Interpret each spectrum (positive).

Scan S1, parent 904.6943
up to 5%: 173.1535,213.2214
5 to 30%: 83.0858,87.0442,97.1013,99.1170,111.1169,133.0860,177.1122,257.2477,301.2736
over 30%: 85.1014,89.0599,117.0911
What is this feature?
C46H98NO15+; most likely C46H94O15 as [M+NH4]+. No structure assigned. Likely class: Organooxygen compounds. Estimated probability 0.86. Eluted at 463 s.
Ranked candidates for C46H94O15 [M+NH4]+: 48% CCCCCCCCCCCCCCCCCCOCCOCCOCCOCCOCCOCCOCCOCCOCCOCCOCCOCCOCCOCCO | 52% not listed
Peak formulas, by exact mass: 83.0858: C6H11+ | 85.1014: C6H13+ | 87.0442: C4H7O2+ | 89.0599: C4H9O2+ | 97.1013: C7H13+ | 99.1170: C7H15+ | 111.1169: C8H15+ | 117.0911: C6H13O2+ | 133.0860: C6H13O3+ | 173.1535: C10H21O2+ | 177.1122: C8H17O4+ | 257.2477: C16H33O2+ | 301.2736: C18H37O3+

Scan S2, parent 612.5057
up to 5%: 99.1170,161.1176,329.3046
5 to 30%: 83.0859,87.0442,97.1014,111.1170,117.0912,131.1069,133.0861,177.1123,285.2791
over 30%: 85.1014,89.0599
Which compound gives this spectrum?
C32H70NO9+; most likely C32H66O9 as [M+NH4]+. No structure assigned. Estimated probability 0.74. Eluted at 461 s.
Ranked candidates for C32H66O9 [M+NH4]+: 9% CCCCCCCCCCCCCCOCCOCCOCCOCCOCCOCCOCCOCCOCC (in silico) | 7% CCCCCCCCCCCCCCCCOCCOCCOCCOCCOCCOCCOCCOCCO | 6% CCCCCCCCCCCCCCOCC(C)OCC(C)OCCOCCOCCOCCOCCOCCO | 78% not listed
Peak formulas, by exact mass: 83.0859: C6H11+ | 85.1014: C6H13+ | 87.0442: C4H7O2+ | 97.1014: C7H13+ | 99.1170: C7H15+ | 111.1170: C8H15+ | 117.0912: C6H13O2+ | 131.1069: C7H15O2+ | 285.2791: C18H37O2+ | 329.3046: C20H41O3+

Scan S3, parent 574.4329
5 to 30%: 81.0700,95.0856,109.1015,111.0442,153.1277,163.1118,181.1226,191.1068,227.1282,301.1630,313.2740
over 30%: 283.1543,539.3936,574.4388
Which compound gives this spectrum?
Candidate ion formulas, none certain: C31H60NO8+, score 0.73. If C31H60NO8+: main product ions: 539.3936 C31H55O7+, 313.2740 C19H37O3+, 283.1543 C15H23O5+, 227.1282 C12H19O4+, 191.1068 C12H15O2+, 181.1226 C11H17O2+, 163.1118 C11H15O+, 153.1277 C10H17O+, 111.0442 C6H7O2+, 109.1015 C8H13+, 95.0856 C7H11+, 81.0700 C6H9+. Eluted at 463 s.

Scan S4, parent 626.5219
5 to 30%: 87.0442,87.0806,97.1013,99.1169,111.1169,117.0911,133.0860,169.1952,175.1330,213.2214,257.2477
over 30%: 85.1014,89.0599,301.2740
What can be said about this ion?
C33H72NO9+; most likely C33H68O9 as [M+NH4]+. No structure assigned. Likely class: Organooxygen compounds. Estimated probability 0.93. Eluted at 471 s.
Ranked candidates for C33H68O9 [M+NH4]+: 8% CCCCCCCCCCCCOCCOCCOCCOC(C)COC(C)COC(C)COC(C)COC(C)CO (in silico) | 3% CCCCCCCCCCCCOCCOCCOCCOCC(C)OCC(C)OCC(C)OCC(C)OCC(C)O (in silico) | 89% not listed
Peak formulas, by exact mass: 85.1014: C6H13+ | 87.0442: C4H7O2+ | 87.0806: C5H11O+ | 97.1013: C7H13+ | 99.1169: C7H15+ | 111.1169: C8H15+ | 117.0911: C6H13O2+ | 169.1952: C12H25+ | 175.1330: C9H19O3+ | 213.2214: C14H29O+ | 257.2477: C16H33O2+ | 301.2740: C18H37O3+

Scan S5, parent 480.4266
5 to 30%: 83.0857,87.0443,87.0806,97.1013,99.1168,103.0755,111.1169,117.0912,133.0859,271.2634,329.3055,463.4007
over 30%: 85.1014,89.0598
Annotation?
C26H58NO6+; most likely C26H54O6 as [M+NH4]+. No structure assigned. Likely class: Organooxygen compounds. Estimated probability 0.89. Eluted at 470 s.
Ranked candidates for C26H54O6 [M+NH4]+: 10% CCCCCCCCCCCCOCCOCC(C)OCC(C)OCC(C)OCC(C)O (in silico) | 90% not listed
Peak formulas, by exact mass: 83.0857: C6H11+ | 85.1014: C6H13+ | 87.0443: C4H7O2+ | 87.0806: C5H11O+ | 97.1013: C7H13+ | 99.1168: C7H15+ | 103.0755: C5H11O2+ | 111.1169: C8H15+ | 117.0912: C6H13O2+ | 463.4007: C26H55O6+ (loss of NH3)

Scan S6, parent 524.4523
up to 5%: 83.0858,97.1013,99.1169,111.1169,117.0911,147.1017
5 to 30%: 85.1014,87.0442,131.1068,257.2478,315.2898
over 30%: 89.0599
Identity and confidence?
[M+NH4]+ of C28H58O7; a weak lead is CCCCCCCCCCCCOCC(C)OCC(C)OCC(C)OCC(C)OCCOCCO or something close to it. Likely class: Organooxygen compounds. Estimated probability 0.50. Eluted at 463 s.
Peak formulas, by exact mass: 85.1014: C6H13+ | 87.0442: C4H7O2+ | 97.1013: C7H13+ | 131.1068: C7H15O2+ | 257.2478: C16H33O2+

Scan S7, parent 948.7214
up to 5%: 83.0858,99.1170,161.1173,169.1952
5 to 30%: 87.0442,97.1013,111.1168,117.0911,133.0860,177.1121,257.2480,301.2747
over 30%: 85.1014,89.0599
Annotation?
C48H102NO16+; most likely C48H98O16 as [M+NH4]+. No structure assigned. Estimated probability 0.87. Eluted at 461 s.
Ranked candidates for C48H98O16 [M+NH4]+: 48% CCCCCCCCCCCCCCCCCCOCCOCCOCCOCCOCCOCCOCCOCCOCCOCCOCCOCCOCCOCCOCCO | 52% not listed
Peak formulas, by exact mass: 83.0858: C6H11+ | 85.1014: C6H13+ | 87.0442: C4H7O2+ | 89.0599: C4H9O2+ | 97.1013: C7H13+ | 99.1170: C7H15+ | 111.1168: C8H15+ | 117.0911: C6H13O2+ | 133.0860: C6H13O3+ | 161.1173: C8H17O3+ | 177.1121: C8H17O4+ | 257.2480: C16H33O2+ | 301.2747: C18H37O3+

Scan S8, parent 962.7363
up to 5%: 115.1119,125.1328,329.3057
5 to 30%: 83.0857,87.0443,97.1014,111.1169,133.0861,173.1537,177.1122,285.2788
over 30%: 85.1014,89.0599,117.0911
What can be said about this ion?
C49H104NO16+; most likely C49H100O16 as [M+NH4]+. No structure assigned. Estimated probability 0.71. Eluted at 480 s.
Peak formulas, by exact mass: 83.0857: C6H11+ | 85.1014: C6H13+ | 87.0443: C4H7O2+ | 89.0599: C4H9O2+ | 97.1014: C7H13+ | 111.1169: C8H15+ | 115.1119: C7H15O+ | 117.0911: C6H13O2+ | 133.0861: C6H13O3+ | 173.1537: C10H21O2+ | 177.1122: C8H17O4+ | 285.2788: C18H37O2+

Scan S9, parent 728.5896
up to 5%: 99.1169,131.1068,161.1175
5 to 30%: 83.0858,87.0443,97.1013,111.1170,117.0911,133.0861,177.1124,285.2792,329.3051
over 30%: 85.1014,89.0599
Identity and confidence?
[M+NH4]+ of C38H78O11; a weak lead is CCCCCCCCCCCCCCCCCCOCCOCCOCCOCCOCCOCCOCCOCCOCCOCCO or something close to it. Likely class: Organooxygen compounds. Estimated probability 0.50. Eluted at 482 s.
Ranked candidates for C38H78O11 [M+NH4]+: 50% CCCCCCCCCCCCCCCCCCOCCOCCOCCOCCOCCOCCOCCOCCOCCOCCO | 50% not listed
Peak formulas, by exact mass: 83.0858: C6H11+ | 85.1014: C6H13+ | 87.0443: C4H7O2+ | 97.1013: C7H13+ | 111.1170: C8H15+ | 117.0911: C6H13O2+ | 131.1068: C7H15O2+ | 285.2792: C18H37O2+ | 329.3051: C20H41O3+

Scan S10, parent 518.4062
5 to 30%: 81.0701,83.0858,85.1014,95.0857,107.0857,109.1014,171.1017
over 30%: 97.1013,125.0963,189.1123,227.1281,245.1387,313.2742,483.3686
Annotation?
Best ion formula, uncertain: C28H56NO7+. Eluted at 462 s.
Peak formulas, by exact mass: 81.0701: C6H9+ | 83.0858: C6H11+ | 85.1014: C6H13+ | 95.0857: C7H11+ | 97.1013: C7H13+ | 107.0857: C8H11+ | 109.1014: C8H13+ | 171.1017: C9H15O3+ | 189.1123: C9H17O4+ | 227.1281: C12H19O4+ | 245.1387: C12H21O5+ | 313.2742: C19H37O3+ | 483.3686: C28H51O6+ (loss of H2O + NH3)

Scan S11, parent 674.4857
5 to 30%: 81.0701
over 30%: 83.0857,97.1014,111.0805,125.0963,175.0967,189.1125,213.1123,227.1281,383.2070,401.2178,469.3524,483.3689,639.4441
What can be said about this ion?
Best ion formula, uncertain: C36H68NO10+. Eluted at 480 s.
Peak formulas, by exact mass: 81.0701: C6H9+ | 83.0857: C6H11+ | 97.1014: C7H13+ | 111.0805: C7H11O+ | 175.0967: C8H15O4+ | 189.1125: C9H17O4+ | 213.1123: C11H17O4+ | 227.1281: C12H19O4+ | 401.2178: C20H33O8+ | 469.3524: C27H49O6+ | 483.3689: C28H51O6+

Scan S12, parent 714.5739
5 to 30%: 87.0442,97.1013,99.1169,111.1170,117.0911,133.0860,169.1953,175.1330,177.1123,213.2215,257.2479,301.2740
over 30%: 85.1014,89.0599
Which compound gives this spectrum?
[M+NH4]+ of C37H76O11; a weak lead is CCCCCCCCCCCCCCCCCOCCOCCOCCOCCOCCOCCOCCOCCOCCOCCO or something close to it. Likely class: Organooxygen compounds. Estimated probability 0.52. Eluted at 462 s.
Peak formulas, by exact mass: 85.1014: C6H13+ | 87.0442: C4H7O2+ | 97.1013: C7H13+ | 99.1169: C7H15+ | 111.1170: C8H15+ | 117.0911: C6H13O2+ | 169.1953: C12H25+ | 175.1330: C9H19O3+ | 213.2215: C14H29O+ | 257.2479: C16H33O2+ | 301.2740: C18H37O3+

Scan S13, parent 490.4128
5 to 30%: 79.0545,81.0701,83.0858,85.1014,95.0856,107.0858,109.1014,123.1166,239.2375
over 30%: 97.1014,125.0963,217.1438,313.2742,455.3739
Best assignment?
Best ion formula, uncertain: C27H56NO6+. Eluted at 466 s.
Peak formulas, by exact mass: 79.0545: C6H7+ | 81.0701: C6H9+ | 83.0858: C6H11+ | 85.1014: C6H13+ | 95.0856: C7H11+ | 97.1014: C7H13+ | 107.0858: C8H11+ | 109.1014: C8H13+ | 123.1166: C9H15+ | 217.1438: C11H21O4+ | 239.2375: C16H31O+ | 313.2742: C19H37O3+ | 455.3739: C27H51O5+ (loss of H2O + NH3)

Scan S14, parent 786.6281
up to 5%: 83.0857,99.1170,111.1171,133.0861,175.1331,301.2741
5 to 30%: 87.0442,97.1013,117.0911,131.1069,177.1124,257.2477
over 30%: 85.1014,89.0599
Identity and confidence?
[M+NH4]+ of C41H84O12; a weak lead is CCCCCCCCCCCCCCOCC(C)OCC(C)OCC(C)OCC(C)OCC(C)OCCOCCOCCOCCOCCOCCO or something close to it. Likely class: Organooxygen compounds. Estimated probability 0.51. Eluted at 487 s.
Ranked candidates for C41H84O12 [M+NH4]+: 12% CCCCCCCCCCCCCCOCC(C)OCC(C)OCC(C)OCC(C)OCC(C)OCCOCCOCCOCCOCCOCCO | 88% not listed
Peak formulas, by exact mass: 83.0857: C6H11+ | 85.1014: C6H13+ | 87.0442: C4H7O2+ | 97.1013: C7H13+ | 117.0911: C6H13O2+ | 131.1069: C7H15O2+ | 257.2477: C16H33O2+

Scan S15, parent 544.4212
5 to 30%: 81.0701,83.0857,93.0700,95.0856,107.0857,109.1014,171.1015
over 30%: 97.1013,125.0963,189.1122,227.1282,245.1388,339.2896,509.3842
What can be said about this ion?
Best ion formula, uncertain: C30H58NO7+. Eluted at 467 s.
Peak formulas, by exact mass: 81.0701: C6H9+ | 83.0857: C6H11+ | 93.0700: C7H9+ | 95.0856: C7H11+ | 97.1013: C7H13+ | 107.0857: C8H11+ | 109.1014: C8H13+ | 171.1015: C9H15O3+ | 189.1122: C9H17O4+ | 227.1282: C12H19O4+ | 245.1388: C12H21O5+ | 339.2896: C21H39O3+ | 509.3842: C30H53O6+ (loss of H2O + NH3)

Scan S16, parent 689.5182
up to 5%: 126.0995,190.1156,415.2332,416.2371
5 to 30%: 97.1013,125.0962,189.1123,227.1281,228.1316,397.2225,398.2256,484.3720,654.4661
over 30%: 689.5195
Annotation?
[M+Na]+ of C36H74O10; a weak lead is CCCCCCCCCCCCCCCCCCOCCOCCOCCOCCOCCOCCOCCOCCOCCO or something close to it. Likely class: Organooxygen compounds. Another ion of the same compound would help confirm this. Estimated probability 0.51. Eluted at 485 s.
Peak formulas, by exact mass: 97.1013: C7H13+ | 189.1123: C9H17O4+ | 227.1281: C12H19O4+ | 689.5195: precursor

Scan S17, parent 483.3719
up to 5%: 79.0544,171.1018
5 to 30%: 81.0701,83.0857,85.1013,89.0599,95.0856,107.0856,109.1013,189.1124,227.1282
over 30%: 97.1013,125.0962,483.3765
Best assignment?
Small ions: 171.1018 C9H15O3+, 109.1013 C8H13+, 107.0856 C8H11+, 97.1013 C7H13+, 95.0856 C7H11+, 89.0599 C4H9O2+, 85.1013 C6H13+, 83.0857 C6H11+, 81.0701 C6H9+, 79.0544 C6H7+. Possible markers: 89.0599 (polyethylene glycol unit). Eluted at 466 s.

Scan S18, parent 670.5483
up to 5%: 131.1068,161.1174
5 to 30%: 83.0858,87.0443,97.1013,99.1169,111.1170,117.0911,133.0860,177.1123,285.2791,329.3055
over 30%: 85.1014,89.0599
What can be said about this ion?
[M+NH4]+ of C35H72O10; a weak lead is CCCCCCCCCCCCCCOCC(C)OCC(C)OCC(C)OCCOCCOCCOCCOCCOCCO or something close to it. Likely class: Organooxygen compounds. Estimated probability 0.51. Eluted at 471 s.
Peak formulas, by exact mass: 83.0858: C6H11+ | 85.1014: C6H13+ | 87.0443: C4H7O2+ | 97.1013: C7H13+ | 99.1169: C7H15+ | 111.1170: C8H15+ | 117.0911: C6H13O2+ | 131.1068: C7H15O2+ | 285.2791: C18H37O2+ | 329.3055: C20H41O3+

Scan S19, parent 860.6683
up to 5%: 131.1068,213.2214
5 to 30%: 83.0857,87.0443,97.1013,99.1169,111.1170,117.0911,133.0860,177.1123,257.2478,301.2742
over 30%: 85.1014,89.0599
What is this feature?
[M+NH4]+ of C44H90O14; a weak lead is CCCCCCCCCCCCCCCCCCOCCOCCOCCOCCOCCOCCOCCOCCOCCOCCOCCOCCOCCO or something close to it. Likely class: Organooxygen compounds. Estimated probability 0.52. Eluted at 467 s.
Peak formulas, by exact mass: 83.0857: C6H11+ | 85.1014: C6H13+ | 87.0443: C4H7O2+ | 89.0599: C4H9O2+ | 97.1013: C7H13+ | 99.1169: C7H15+ | 111.1170: C8H15+ | 117.0911: C6H13O2+ | 133.0860: C6H13O3+ | 177.1123: C8H17O4+ | 213.2214: C14H29O+ | 257.2478: C16H33O2+ | 301.2742: C18H37O3+

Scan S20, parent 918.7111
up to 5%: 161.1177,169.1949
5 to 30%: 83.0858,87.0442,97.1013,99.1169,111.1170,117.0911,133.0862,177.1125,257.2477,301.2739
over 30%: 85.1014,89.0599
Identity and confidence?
Small ions: 133.0862 C6H13O3+, 117.0911 C6H13O2+, 111.1170 C8H15+, 99.1169 C7H15+, 97.1013 C7H13+, 89.0599 C4H9O2+, 87.0442 C4H7O2+, 85.1014 C6H13+, 83.0858 C6H11+. Possible markers: 133.0862 (polyethylene glycol unit), 89.0599 (polyethylene glycol unit). Eluted at 479 s.

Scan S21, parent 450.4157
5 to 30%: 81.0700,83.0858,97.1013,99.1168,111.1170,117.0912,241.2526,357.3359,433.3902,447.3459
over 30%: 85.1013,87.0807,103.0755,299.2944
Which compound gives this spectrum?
C25H56NO5+; most likely C25H52O5 as [M+NH4]+. No structure assigned. Likely class: Organooxygen compounds. Estimated probability 0.86. Eluted at 490 s.
Peak formulas, by exact mass: 81.0700: C6H9+ | 83.0858: C6H11+ | 85.1013: C6H13+ | 87.0807: C5H11O+ | 97.1013: C7H13+ | 99.1168: C7H15+ | 103.0755: C5H11O2+ | 111.1170: C8H15+ | 117.0912: C6H13O2+ | 241.2526: C16H33O+ | 357.3359: C22H45O3+ (loss of C3H11NO2) | 433.3902: C25H53O5+ (loss of NH3)

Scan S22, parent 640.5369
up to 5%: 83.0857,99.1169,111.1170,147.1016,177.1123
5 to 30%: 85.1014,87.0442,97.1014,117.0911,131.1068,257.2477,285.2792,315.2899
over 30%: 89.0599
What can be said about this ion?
C34H74NO9+; most likely C34H70O9 as [M+NH4]+. No structure assigned. Likely class: Organooxygen compounds. Estimated probability 0.97. Eluted at 487 s.
Ranked candidates for C34H70O9 [M+NH4]+: 10% CCCCCCCCCCCCOCC(C)OCC(C)OCC(C)OCC(C)OCC(C)OCC(C)OCCOCCO | 90% not listed
Peak formulas, by exact mass: 83.0857: C6H11+ | 85.1014: C6H13+ | 87.0442: C4H7O2+ | 97.1014: C7H13+ | 111.1170: C8H15+ | 117.0911: C6H13O2+ | 131.1068: C7H15O2+ | 257.2477: C16H33O2+ | 285.2792: C18H37O2+ | 315.2899: C19H39O3+

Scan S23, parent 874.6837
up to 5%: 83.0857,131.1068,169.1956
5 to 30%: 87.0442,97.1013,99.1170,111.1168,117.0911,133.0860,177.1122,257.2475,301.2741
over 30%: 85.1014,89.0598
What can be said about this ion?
C45H96NO14+; most likely C45H92O14 as [M+NH4]+. No structure assigned. Estimated probability 0.73. Eluted at 481 s.
Peak formulas, by exact mass: 83.0857: C6H11+ | 85.1014: C6H13+ | 87.0442: C4H7O2+ | 89.0598: C4H9O2+ | 97.1013: C7H13+ | 99.1170: C7H15+ | 111.1168: C8H15+ | 117.0911: C6H13O2+ | 131.1068: C7H15O2+ | 133.0860: C6H13O3+ | 177.1122: C8H17O4+ | 257.2475: C16H33O2+ | 301.2741: C18H37O3+

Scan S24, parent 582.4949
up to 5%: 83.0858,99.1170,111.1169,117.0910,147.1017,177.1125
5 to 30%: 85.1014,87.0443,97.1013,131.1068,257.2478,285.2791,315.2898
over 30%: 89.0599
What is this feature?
[M+NH4]+ of C31H64O8; a weak lead is CCCCCCCCCCCCCCOCC(C)OCC(C)OCC(C)OCCOCCOCCOCCO or something close to it. Likely class: Organooxygen compounds. Estimated probability 0.50. Eluted at 476 s.
Peak formulas, by exact mass: 85.1014: C6H13+ | 87.0443: C4H7O2+ | 97.1013: C7H13+ | 131.1068: C7H15O2+ | 257.2478: C16H33O2+ | 285.2791: C18H37O2+ | 315.2898: C19H39O3+

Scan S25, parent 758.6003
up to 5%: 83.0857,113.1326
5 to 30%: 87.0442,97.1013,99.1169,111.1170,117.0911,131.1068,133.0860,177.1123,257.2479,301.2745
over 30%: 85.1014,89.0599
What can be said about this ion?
[M+NH4]+ of C39H80O12; a weak lead is CCCCCCCCCCCCCCCCCOCCOCCOCCOCCOCCOCCOCCOCCOCCOCCOCCO or something close to it. Likely class: Organooxygen compounds. Estimated probability 0.52. Eluted at 461 s.
Peak formulas, by exact mass: 83.0857: C6H11+ | 85.1014: C6H13+ | 87.0442: C4H7O2+ | 89.0599: C4H9O2+ | 97.1013: C7H13+ | 99.1169: C7H15+ | 111.1170: C8H15+ | 117.0911: C6H13O2+ | 131.1068: C7H15O2+ | 133.0860: C6H13O3+ | 177.1123: C8H17O4+ | 257.2479: C16H33O2+ | 301.2745: C18H37O3+

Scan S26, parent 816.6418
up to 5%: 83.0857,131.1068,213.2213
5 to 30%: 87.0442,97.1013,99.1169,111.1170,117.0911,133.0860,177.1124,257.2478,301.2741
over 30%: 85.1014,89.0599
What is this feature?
[M+NH4]+ of C42H86O13; a weak lead is CCCCCCCCCCCCCOCCOCCOCCOCCOCCOCCOCCOCCOCCOCCOCCOCCOCCCCC or something close to it. Likely class: Organooxygen compounds. Estimated probability 0.52. Eluted at 471 s.
Peak formulas, by exact mass: 83.0857: C6H11+ | 85.1014: C6H13+ | 87.0442: C4H7O2+ | 89.0599: C4H9O2+ | 97.1013: C7H13+ | 99.1169: C7H15+ | 111.1170: C8H15+ | 117.0911: C6H13O2+ | 131.1068: C7H15O2+ | 133.0860: C6H13O3+ | 177.1124: C8H17O4+ | 213.2213: C14H29O+ | 257.2478: C16H33O2+ | 301.2741: C18H37O3+

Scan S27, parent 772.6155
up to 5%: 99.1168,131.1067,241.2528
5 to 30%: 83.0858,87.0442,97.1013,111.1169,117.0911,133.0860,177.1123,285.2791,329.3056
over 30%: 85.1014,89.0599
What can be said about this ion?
[M+NH4]+ of C40H82O12; a weak lead is CCCCCCCCCCCCCCCCCCOCCOCCOCCOCCOCCOCCOCCOCCOCCOCCOCCO or something close to it. Likely class: Organooxygen compounds. Estimated probability 0.52. Eluted at 480 s.
Peak formulas, by exact mass: 83.0858: C6H11+ | 85.1014: C6H13+ | 87.0442: C4H7O2+ | 89.0599: C4H9O2+ | 97.1013: C7H13+ | 99.1168: C7H15+ | 111.1169: C8H15+ | 117.0911: C6H13O2+ | 133.0860: C6H13O3+ | 177.1123: C8H17O4+ | 241.2528: C16H33O+ | 285.2791: C18H37O2+ | 329.3056: C20H41O3+

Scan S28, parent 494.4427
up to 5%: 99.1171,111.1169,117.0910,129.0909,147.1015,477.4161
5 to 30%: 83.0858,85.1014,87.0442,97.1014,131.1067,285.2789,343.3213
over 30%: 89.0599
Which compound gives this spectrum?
[M+NH4]+ of C27H56O6; a weak lead is CCCCCCCCCCCCCCOCC(C)OCC(C)OCC(C)OCCOCCO or something close to it. Estimated probability 0.51. Eluted at 485 s.
Ranked candidates for C27H56O6 [M+NH4]+: 25% CCCCCCCCCCCCCCOCC(C)OCC(C)OCC(C)OCCOCCO | 4% CCCCCCCCCCCCCCOCCOCCOCC(C)OCCOCCOCC (in silico) | 71% not listed
Peak formulas, by exact mass: 83.0858: C6H11+ | 85.1014: C6H13+ | 87.0442: C4H7O2+ | 97.1014: C7H13+ | 131.1067: C7H15O2+

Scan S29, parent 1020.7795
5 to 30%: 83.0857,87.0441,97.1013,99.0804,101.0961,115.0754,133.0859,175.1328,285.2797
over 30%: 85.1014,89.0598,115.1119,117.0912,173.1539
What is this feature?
Best ion formula, uncertain: C52H110NO17+. Estimated probability 0.55. Eluted at 489 s.
Ranked candidates for C52H106O17 [M+NH4]+: 31% CCCCOCC(C)OCC(C)OCC(C)OCC(C)OCC(C)OCC(C)OCC(C)OCC(C)OCC(C)OCC(C)OCC(C)OCC(C)OCC(C)OCC(C)OCC(C)OCC(C)O | 69% not listed
Peak formulas, by exact mass: 83.0857: C6H11+ | 85.1014: C6H13+ | 87.0441: C4H7O2+ | 89.0598: C4H9O2+ | 97.1013: C7H13+ | 99.0804: C6H11O+ | 101.0961: C6H13O+ | 115.0754: C6H11O2+ | 115.1119: C7H15O+ | 117.0912: C6H13O2+ | 133.0859: C6H13O3+ | 173.1539: C10H21O2+ | 175.1328: C9H19O3+ | 285.2797: C18H37O2+

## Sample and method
Species named by the depositors: Homo sapiens
Acquired on: Q Exactive
Material: surface swab
Setting: house
Extract: ethanol
Title: Homechem LCMS data
